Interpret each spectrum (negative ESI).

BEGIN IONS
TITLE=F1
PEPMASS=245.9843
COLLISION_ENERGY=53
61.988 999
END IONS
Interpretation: Tentative formulas, best first: C4H9NO7PS- (score 0.75, explains 68%). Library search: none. Eluted at 986 s.

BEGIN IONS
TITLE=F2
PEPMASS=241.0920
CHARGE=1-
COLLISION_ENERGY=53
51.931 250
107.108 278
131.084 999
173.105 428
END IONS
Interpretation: Tentative composition C7H14N4NaO4-. Another ion of the same compound would help confirm this. Some main peaks are unassigned, so the spectrum may be mixed. Eluted at 987 s.

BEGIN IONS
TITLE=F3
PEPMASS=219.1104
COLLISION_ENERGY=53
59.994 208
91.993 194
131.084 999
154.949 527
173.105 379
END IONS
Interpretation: Tentative composition C7H15N4O4-. Some main peaks are unassigned, so the spectrum may be mixed. Eluted at 987 s.

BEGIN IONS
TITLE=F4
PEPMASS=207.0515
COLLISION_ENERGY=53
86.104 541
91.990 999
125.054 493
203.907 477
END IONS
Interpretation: Tentative composition C7H11O7-. A better scan would help confirm this. Some main peaks are unassigned, so the spectrum may be mixed. Eluted at 987 s.

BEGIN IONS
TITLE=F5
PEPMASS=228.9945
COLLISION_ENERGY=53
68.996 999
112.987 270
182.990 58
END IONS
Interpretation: Tentative composition C4H3F6O4-. Estimated probability 0.84. Eluted at 989 s.
Peak assignments: 182.990 = C3HF6O2- loss of CH2O2; 68.996 = CF3- loss of C3H3F3O4

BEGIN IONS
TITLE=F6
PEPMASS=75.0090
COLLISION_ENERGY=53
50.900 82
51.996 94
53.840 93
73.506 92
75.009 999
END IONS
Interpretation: Composition C2H3O3-; not identified further. A better scan would help confirm this. Eluted at 990 s.

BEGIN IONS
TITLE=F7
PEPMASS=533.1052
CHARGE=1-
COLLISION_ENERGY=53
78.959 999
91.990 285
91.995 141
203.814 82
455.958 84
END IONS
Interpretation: Reads as inorganic or metal-containing ion. A better scan would help confirm this. Estimated probability 0.78. Eluted at 990 s.

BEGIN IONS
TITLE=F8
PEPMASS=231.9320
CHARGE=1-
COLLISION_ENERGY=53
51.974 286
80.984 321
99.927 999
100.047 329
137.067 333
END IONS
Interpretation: Reads as inorganic or metal-containing ion. Estimated probability 0.65. Eluted at 993 s.

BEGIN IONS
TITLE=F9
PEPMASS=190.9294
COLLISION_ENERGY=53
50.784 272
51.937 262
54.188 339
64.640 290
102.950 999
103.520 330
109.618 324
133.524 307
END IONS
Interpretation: Reads as inorganic or metal-containing ion. A better scan would help confirm this. Estimated probability 0.78. Eluted at 993 s.

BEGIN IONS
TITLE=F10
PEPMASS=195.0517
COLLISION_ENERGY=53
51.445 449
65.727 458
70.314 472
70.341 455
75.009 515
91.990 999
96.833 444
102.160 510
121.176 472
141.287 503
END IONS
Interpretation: Tentative composition C6H11O7-. A better scan would help confirm this. Some main peaks are unassigned, so the spectrum may be mixed. Eluted at 994 s.

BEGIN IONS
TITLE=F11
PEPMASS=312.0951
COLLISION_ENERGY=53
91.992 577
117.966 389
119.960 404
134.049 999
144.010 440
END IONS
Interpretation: [M+HCOO]- of C10H13N5O4; best candidate, uncertain: Adenosine, Nc1ncnc2c1ncn2C1OC(CO)C(O)C1O. A better scan would help confirm this. Estimated probability 0.64. Eluted at 1000 s.
Peak assignments: 134.049 = C7H6N2O-•
Candidates for C10H13N5O4 [M+HCOO]-, with the chance of each: Adenosine, Nc1ncnc2c1ncn2C1OC(CO)C(O)C1O, p=64%; something else, p=36%

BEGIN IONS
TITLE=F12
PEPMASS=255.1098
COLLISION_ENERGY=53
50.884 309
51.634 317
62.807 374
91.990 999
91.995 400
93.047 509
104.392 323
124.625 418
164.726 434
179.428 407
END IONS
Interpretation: Composition C10H15N4O4-; not identified further. A better scan would help confirm this. Some main peaks are unassigned, so the spectrum may be mixed. Eluted at 1000 s.

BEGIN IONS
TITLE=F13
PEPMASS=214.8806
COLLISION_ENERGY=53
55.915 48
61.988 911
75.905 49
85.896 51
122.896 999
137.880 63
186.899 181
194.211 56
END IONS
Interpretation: Reads as inorganic or metal-containing ion. Estimated probability 0.80. Eluted at 1006 s.

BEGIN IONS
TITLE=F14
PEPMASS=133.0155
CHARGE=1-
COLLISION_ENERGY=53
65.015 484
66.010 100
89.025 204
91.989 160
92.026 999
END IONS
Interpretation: Tentative composition C5HN4O-. Some main peaks are unassigned, so the spectrum may be mixed. Eluted at 1009 s.

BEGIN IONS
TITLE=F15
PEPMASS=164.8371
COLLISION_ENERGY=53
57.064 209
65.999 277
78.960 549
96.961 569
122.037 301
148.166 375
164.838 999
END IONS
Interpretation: Reads as inorganic or metal-containing ion. A better scan would help confirm this. Estimated probability 0.78. Eluted at 1010 s.

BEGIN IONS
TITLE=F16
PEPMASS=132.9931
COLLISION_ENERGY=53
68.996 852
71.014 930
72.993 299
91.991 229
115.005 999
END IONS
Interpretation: Small ions: 71.014 C3H3O2-. Formula: undetermined. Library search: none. The spectrum may be mixed. Eluted at 1010 s.

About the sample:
Instrument: Thermo Q Exactive Orbitrap
Run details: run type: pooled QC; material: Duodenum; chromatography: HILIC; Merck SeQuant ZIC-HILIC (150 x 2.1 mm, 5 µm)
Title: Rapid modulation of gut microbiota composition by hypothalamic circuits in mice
